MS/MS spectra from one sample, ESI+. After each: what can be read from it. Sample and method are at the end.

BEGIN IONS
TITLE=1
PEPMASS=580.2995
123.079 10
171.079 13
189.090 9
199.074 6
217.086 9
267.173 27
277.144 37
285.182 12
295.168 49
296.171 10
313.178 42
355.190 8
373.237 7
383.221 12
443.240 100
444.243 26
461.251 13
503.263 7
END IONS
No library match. Formula candidates: C26H46NO13+ (96% of fragment height). Observed at 4.8 min.

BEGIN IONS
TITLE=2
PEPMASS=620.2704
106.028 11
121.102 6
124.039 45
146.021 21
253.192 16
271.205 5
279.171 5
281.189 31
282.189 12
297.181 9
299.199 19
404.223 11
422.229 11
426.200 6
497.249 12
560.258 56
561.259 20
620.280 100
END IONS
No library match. Formula candidates: C31H42NO12+ (97% of fragment height). Small ions: 121.102 C9H13+. Observed at 5.1 min.

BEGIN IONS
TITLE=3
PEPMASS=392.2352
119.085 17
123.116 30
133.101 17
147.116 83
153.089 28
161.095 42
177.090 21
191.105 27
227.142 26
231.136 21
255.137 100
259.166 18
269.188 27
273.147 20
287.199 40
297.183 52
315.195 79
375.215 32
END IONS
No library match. Formula candidates: C22H35NO3P+ (95% of fragment height). Observed at 5.1 min.

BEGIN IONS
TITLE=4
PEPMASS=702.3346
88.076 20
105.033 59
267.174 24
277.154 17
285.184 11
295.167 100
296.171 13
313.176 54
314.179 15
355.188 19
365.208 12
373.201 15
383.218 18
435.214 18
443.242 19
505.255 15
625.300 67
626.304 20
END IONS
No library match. Formula candidates: C33H52NO15+ (96% of fragment height). Small ions: 88.076 C4H10NO+. Observed at 5.1 min.

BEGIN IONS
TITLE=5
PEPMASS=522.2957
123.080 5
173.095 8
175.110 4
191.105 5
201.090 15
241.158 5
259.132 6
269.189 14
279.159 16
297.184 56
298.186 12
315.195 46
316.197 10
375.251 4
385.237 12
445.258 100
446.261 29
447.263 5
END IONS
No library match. Formula candidates: C28H45NO6P+ (97% of fragment height). Observed at 4.8 min.

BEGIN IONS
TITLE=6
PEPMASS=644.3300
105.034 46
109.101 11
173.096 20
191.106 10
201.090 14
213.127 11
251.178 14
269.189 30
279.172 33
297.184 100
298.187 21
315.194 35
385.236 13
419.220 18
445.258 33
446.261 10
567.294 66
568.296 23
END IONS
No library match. Formula candidates: C31H50NO13+ (96% of fragment height). Observed at 4.8 min.

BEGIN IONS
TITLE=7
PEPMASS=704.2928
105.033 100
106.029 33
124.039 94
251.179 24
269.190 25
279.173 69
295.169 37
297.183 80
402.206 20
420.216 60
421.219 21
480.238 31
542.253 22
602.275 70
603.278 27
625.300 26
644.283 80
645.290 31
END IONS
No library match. Formula candidates: C35H46NO14+ (100% of fragment height). Observed at 4.8 min.

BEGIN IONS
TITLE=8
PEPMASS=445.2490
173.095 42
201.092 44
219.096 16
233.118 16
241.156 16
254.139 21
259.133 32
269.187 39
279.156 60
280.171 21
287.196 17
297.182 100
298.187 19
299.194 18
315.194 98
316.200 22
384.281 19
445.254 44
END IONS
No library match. Formula: undetermined. Precursor loses C6H10O4 to 299.194. Observed at 4.8 min.

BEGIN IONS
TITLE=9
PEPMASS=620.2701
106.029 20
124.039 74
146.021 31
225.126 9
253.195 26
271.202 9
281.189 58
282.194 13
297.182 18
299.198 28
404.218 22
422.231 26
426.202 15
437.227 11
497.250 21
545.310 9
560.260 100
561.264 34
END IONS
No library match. Formula candidates: C31H42NO12+ (94% of fragment height). Observed at 5.1 min.

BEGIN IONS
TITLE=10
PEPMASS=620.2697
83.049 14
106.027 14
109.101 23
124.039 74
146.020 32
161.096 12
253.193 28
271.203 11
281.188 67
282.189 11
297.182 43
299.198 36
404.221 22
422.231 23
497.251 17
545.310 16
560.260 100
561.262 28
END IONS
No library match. Formula candidates: C31H42NO12+ (96% of fragment height). Observed at 5.1 min.

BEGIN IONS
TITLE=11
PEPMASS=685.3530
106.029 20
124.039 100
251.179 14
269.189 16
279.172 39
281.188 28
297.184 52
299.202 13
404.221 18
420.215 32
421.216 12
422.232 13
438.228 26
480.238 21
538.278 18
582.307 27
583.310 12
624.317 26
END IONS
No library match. Formula: undetermined. Observed at 5.0 min.

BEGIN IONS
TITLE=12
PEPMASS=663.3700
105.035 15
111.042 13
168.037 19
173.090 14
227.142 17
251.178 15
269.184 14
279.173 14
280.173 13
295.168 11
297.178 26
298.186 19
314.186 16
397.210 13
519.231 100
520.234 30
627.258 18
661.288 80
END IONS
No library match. Formula: undetermined. Observed at 4.8 min.

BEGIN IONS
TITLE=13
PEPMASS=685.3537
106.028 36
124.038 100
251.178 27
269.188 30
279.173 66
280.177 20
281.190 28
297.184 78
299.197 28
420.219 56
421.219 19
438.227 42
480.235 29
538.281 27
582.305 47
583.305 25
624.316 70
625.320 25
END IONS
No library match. Formula: undetermined. Observed at 4.9 min.

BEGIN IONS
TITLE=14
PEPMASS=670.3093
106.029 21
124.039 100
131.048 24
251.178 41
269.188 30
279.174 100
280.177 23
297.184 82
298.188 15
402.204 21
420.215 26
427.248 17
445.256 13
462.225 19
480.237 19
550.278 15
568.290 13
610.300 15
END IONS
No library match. Formula candidates: C32H48NO14+ (100% of fragment height). Observed at 5.1 min.

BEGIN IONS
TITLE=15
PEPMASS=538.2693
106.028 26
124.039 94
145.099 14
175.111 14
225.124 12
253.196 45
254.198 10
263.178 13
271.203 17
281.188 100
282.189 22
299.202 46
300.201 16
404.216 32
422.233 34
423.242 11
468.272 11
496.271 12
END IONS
Ion formula probably C27H40NO10+. This scan alone may not settle the call. Confidence 0.68. Observed at 5.0 min.
Peak formulas, by exact mass: 299.202: C20H27O2+; 281.188: C20H25O+; 271.203: C19H27O+; 263.178: C20H23+; 253.196: C19H25+; 175.111: C12H15O+; 145.099: C11H13+

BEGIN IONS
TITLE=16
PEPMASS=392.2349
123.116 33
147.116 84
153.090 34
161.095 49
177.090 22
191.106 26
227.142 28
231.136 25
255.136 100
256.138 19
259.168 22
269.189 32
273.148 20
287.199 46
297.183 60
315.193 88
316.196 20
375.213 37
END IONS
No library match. Formula candidates: C24H30N3O2+ (91% of fragment height); C22H35NO3P+ (95% of fragment height). Observed at 5.1 min.

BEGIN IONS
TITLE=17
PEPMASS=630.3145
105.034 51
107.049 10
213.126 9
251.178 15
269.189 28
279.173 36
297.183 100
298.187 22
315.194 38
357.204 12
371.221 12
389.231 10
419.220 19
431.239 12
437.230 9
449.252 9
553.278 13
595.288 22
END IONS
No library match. Formula candidates: C30H48NO13+ (95% of fragment height). Observed at 5.0 min.

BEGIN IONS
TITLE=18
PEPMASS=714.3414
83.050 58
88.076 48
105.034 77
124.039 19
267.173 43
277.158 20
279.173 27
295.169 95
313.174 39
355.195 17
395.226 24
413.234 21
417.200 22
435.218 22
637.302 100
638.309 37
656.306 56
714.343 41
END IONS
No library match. Formula: undetermined. Small ions: 88.076 C4H10NO+. Observed at 4.8 min.

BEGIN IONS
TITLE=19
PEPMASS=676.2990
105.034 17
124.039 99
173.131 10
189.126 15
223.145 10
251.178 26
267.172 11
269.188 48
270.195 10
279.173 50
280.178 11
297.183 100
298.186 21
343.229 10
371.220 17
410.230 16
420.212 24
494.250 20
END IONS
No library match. Formula candidates: C34H46NO13+ (100% of fragment height). Observed at 5.0 min.

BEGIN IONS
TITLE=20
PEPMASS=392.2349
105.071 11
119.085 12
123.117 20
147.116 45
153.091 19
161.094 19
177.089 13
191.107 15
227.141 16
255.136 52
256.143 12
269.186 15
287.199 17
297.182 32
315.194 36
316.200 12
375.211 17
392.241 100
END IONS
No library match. Formula candidates: C24H30N3O2+ (95% of fragment height); C21H34N3O2S+ (100% of fragment height). Observed at 4.8 min.

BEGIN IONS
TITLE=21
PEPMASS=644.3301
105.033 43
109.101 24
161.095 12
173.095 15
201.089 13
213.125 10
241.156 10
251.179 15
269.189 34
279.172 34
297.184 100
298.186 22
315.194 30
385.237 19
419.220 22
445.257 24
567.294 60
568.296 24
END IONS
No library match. Formula candidates: C31H50NO13+ (95% of fragment height). Observed at 4.8 min.

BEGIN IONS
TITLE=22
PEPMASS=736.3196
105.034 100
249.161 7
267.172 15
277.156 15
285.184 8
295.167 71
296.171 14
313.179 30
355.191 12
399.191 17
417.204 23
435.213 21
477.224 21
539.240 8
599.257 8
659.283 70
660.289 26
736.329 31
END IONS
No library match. Formula candidates: C36H50NO15+ (97% of fragment height). Observed at 5.1 min.

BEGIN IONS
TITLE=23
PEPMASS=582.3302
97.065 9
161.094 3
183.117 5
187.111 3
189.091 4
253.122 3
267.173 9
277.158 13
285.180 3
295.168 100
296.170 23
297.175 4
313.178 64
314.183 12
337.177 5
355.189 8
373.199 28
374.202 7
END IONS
Likely formula C30H44O10 ([M+NH4]+, ion C30H48NO10+). Confidence 0.82. Observed at 5.0 min.
Peak formulas, by exact mass: 373.199: C22H29O5+; 313.178: C20H25O3+; 295.168: C20H23O2+; 277.158: C20H21O+; 267.173: C19H23O+; 189.091: C12H13O2+; 183.117: C14H15+; 97.065: C6H9O+

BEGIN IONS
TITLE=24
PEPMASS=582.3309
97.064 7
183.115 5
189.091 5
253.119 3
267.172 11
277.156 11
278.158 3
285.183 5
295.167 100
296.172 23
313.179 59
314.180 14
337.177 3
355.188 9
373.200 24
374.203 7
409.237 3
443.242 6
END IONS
Likely formula C30H44O10 ([M+NH4]+, ion C30H48NO10+). Confidence 0.82. Observed at 5.0 min.
Peak formulas, by exact mass: 373.200: C22H29O5+; 313.179: C20H25O3+; 295.167: C20H23O2+; 285.183: C19H25O2+; 277.156: C20H21O+; 267.172: C19H23O+; 189.091: C12H13O2+; 183.115: C14H15+; 97.064: C6H9O+

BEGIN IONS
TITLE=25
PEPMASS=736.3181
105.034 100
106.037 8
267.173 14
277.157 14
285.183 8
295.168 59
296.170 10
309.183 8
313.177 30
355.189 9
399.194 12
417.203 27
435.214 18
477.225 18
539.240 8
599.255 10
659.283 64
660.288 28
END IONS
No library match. Formula candidates: C36H50NO15+ (97% of fragment height). Observed at 5.1 min.

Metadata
Source given for the study: eudicotyledons
MS platform: Maxis II q-TOF
Preparation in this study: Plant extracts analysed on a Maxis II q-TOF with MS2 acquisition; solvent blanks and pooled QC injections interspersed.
This injection: material: stem
Project: Various plant parts
Keywords: Euphorbia, LC-MS
Accession: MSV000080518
